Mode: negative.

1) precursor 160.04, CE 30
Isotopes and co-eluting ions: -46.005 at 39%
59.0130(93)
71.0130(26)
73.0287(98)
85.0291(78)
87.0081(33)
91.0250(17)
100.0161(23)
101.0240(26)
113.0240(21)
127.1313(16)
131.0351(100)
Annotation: No confident formula. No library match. Retention time: 17.4 min.

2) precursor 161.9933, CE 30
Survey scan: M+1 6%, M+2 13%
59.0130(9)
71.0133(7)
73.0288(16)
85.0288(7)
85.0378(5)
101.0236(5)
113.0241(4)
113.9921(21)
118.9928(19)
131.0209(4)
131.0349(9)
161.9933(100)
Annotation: No confident formula. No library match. Retention time: 17.5 min.

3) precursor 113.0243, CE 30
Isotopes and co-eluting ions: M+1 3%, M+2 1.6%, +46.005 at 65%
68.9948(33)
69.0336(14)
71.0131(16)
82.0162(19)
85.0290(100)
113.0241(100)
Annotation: Low-mass fragments fit 85.0290 C4H5O2-. No confident formula. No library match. Retention time: 17.4 min.

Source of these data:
Species: Zea mays
Acquired on: Thermo Q Exactive Orbitrap
Time: 16 days after pollination
Method: negative mode
Treatment: control temperature (normal day / normal night)
Material: Maize kernel
Run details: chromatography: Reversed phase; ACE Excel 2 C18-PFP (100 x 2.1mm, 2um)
Dataset: 2014 Biotron Experiment Metabolites
